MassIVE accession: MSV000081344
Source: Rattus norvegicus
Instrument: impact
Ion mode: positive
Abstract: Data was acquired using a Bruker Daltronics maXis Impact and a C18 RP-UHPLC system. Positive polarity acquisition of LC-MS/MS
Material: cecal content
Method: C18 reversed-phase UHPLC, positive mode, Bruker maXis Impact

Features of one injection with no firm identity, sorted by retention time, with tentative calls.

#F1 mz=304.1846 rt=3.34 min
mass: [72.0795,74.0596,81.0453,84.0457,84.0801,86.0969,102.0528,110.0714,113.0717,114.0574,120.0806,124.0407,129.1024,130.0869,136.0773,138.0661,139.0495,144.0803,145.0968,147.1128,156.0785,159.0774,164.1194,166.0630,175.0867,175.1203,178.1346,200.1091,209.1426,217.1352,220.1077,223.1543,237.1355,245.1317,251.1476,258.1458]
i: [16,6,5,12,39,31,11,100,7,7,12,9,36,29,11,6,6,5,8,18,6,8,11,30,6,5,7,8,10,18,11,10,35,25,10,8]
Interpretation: By mass alone: 147.1128 C6H15N2O2+, 145.0968 C6H13N2O2+, 144.0803 C10H10N+, 120.0806 C8H10N+, 86.0969 C5H12N+, 84.0801 C5H10N+, 81.0453 C4H5N2+, 74.0596 C3H8NO+. Commonly read as 86.0969 (leucine or isoleucine immonium), 84.0801 (lysine or pipecolate immonium), though other structures fit.

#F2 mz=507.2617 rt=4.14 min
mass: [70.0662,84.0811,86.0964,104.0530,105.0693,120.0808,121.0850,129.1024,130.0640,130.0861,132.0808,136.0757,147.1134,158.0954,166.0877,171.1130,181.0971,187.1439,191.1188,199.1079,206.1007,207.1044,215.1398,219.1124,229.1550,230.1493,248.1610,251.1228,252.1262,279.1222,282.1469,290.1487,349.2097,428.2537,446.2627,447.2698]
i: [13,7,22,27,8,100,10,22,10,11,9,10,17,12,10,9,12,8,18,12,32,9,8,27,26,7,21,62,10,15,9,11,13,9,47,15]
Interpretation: By mass alone: 132.0808 C9H10N+, 120.0808 C8H10N+, 105.0693 C8H9+, 86.0964 C5H12N+, 84.0811 C5H10N+. Commonly read as 120.0808 (phenylalanine immonium), 86.0964 (leucine or isoleucine immonium), though other structures fit.

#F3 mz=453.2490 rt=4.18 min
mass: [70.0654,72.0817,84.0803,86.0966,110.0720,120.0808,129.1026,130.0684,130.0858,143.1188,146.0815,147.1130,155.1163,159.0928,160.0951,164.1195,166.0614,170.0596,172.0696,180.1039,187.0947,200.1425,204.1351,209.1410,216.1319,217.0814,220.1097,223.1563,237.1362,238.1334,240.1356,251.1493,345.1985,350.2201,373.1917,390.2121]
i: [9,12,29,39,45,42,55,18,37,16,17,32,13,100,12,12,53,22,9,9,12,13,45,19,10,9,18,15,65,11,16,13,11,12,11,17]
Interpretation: By mass alone: 147.1130 C6H15N2O2+, 146.0815 C6H12NO3+, 143.1188 C7H15N2O+, 129.1026 C6H13N2O+, 120.0808 C8H10N+, 86.0966 C5H12N+, 84.0803 C5H10N+, 72.0817 C4H10N+, 70.0654 C4H8N+. Commonly read as 120.0808 (phenylalanine immonium), 86.0966 (leucine or isoleucine immonium), 84.0803 (lysine or pipecolate immonium), though other structures fit.

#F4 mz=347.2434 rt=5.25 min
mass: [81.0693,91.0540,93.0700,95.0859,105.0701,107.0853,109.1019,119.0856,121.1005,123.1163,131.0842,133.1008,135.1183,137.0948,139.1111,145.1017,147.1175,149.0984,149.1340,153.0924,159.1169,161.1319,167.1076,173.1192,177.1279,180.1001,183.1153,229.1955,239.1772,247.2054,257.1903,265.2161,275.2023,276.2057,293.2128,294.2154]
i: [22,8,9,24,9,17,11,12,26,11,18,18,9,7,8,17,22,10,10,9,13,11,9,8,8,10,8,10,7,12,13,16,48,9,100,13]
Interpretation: Likely formula C18H34O6 ([M+H]+, ion C18H35O6+). Class: Fatty Acyls.
Possible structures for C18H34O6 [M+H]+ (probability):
Phloionic acid, O=C(O)CCCCCCCC(O)C(O)CCCCCCCC(=O)O (30%)
not listed (70%)
Peak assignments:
81.0693 = C6H9+
91.0540 = C7H7+
93.0700 = C7H9+
95.0859 = C7H11+
105.0701 = C8H9+
107.0853 = C8H11+
109.1019 = C8H13+
119.0856 = C9H11+
121.1005 = C9H13+
123.1163 = C9H15+
133.1008 = C10H13+
139.1111 = C9H15O+
145.1017 = C11H13+
147.1175 = C11H15+
159.1169 = C12H15+
161.1319 = C12H17+
167.1076 = C10H15O2+
177.1279 = C12H17O+
229.1955 = C17H25+
247.2054 = C17H27O+
257.1903 = C18H25O+
265.2161 = C17H29O2+
275.2023 = C18H27O2+
293.2128 = C18H29O3+

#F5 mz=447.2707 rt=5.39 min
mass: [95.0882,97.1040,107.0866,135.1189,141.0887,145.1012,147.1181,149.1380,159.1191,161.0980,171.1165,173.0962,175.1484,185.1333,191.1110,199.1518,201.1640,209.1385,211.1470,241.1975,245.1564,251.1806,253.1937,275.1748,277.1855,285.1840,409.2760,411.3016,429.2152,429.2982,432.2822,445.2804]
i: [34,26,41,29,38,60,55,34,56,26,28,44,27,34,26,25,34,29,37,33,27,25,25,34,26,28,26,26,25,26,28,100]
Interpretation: By mass alone: 171.1165 C13H15+, 145.1012 C11H13+.

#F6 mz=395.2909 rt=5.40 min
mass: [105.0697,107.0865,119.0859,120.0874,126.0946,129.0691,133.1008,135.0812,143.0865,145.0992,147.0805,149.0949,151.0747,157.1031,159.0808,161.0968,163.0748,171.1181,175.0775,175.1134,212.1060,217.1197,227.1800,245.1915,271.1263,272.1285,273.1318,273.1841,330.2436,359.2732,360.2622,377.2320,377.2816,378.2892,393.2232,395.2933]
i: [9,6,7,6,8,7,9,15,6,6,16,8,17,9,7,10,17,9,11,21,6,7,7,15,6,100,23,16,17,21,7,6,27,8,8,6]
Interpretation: By mass alone: 143.0865 C11H11+, 135.0812 C9H11O+, 133.1008 C10H13+, 119.0859 C9H11+, 107.0865 C8H11+, 105.0697 C8H9+.

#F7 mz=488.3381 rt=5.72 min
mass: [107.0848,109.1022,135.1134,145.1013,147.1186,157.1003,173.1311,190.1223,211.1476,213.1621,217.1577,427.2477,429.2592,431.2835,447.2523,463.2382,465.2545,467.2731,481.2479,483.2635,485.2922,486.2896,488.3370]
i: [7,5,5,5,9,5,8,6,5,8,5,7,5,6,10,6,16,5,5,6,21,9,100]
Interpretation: By mass alone: 145.1013 C11H13+, 109.1022 C8H13+, 107.0848 C8H11+.

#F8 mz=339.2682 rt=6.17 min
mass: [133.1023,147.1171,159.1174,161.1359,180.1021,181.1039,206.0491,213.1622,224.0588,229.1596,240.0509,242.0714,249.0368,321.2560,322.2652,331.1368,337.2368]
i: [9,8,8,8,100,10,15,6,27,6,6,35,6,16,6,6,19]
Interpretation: Losses from the precursor: H2O to 321.2560. By mass alone: 159.1174 C12H15+, 147.1171 C11H15+.

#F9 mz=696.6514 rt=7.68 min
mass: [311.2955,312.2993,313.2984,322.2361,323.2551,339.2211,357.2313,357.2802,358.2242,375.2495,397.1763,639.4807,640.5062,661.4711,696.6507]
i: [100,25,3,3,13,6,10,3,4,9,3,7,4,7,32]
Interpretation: Ion formula probably C43H86NO5+.
Possible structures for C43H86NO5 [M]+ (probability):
2-hydroxyethyl-methyl-bis(2-octadecanoyloxyethyl)azanium, CCCCCCCCCCCCCCCCCC(=O)OCC[N+](C)(CCO)CCOC(=O)CCCCCCCCCCCCCCCCC (46%)
not listed (54%)
Peak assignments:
311.2955 = C20H39O2+
696.6507 = C43H86NO5+ (precursor)

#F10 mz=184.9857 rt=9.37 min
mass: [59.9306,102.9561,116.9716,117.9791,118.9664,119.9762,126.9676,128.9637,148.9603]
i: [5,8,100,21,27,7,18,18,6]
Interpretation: Likely inorganic or metal-containing ion.

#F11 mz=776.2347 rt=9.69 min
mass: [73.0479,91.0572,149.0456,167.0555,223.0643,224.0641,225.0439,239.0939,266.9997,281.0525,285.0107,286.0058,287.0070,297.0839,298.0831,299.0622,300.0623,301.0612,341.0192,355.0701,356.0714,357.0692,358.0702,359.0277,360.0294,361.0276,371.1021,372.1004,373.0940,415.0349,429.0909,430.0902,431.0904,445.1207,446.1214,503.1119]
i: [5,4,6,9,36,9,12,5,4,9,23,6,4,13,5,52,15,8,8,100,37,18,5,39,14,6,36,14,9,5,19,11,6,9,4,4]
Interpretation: Likely siloxane background ion.

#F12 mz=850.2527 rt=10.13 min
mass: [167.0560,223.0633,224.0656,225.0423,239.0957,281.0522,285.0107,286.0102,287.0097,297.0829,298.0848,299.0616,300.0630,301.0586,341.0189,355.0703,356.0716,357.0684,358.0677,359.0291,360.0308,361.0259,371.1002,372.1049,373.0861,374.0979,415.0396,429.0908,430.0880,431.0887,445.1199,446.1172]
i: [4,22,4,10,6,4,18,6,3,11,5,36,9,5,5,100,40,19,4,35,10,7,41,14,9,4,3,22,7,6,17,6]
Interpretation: Likely siloxane background ion.

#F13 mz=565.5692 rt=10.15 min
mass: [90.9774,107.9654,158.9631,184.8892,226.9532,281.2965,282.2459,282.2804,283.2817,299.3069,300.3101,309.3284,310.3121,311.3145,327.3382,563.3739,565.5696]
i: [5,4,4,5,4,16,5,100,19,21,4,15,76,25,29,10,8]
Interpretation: [M+H]+ of C36H72N2O2; probably N-[2-(hexadecanoylamino)ethyl]octadecanamide, CCCCCCCCCCCCCCCCCC(=O)NCCNC(=O)CCCCCCCCCCCCCCC or a near isomer. Class: Fatty Acyls.
Possible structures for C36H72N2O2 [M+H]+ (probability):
N-[2-(hexadecanoylamino)ethyl]octadecanamide, CCCCCCCCCCCCCCCCCC(=O)NCCNC(=O)CCCCCCCCCCCCCCC (73%)
not listed (27%)
Peak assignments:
281.2965 = C18H37N2+
282.2804 = C18H36NO+
299.3069 = C18H39N2O+
309.3284 = C20H41N2+
310.3121 = C20H40NO+
327.3382 = C20H43N2O+
565.5696 = C36H73N2O2+ (precursor)

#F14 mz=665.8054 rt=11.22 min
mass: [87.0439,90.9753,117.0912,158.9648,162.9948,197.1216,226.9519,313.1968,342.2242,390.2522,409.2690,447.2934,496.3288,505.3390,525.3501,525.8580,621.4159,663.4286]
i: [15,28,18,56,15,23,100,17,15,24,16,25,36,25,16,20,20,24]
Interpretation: By mass alone: 117.0912 C6H13O2+, 87.0439 C4H7O2+.

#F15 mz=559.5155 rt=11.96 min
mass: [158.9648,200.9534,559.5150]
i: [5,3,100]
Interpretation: Likely inorganic or metal-containing ion. This scan alone may not settle the call.
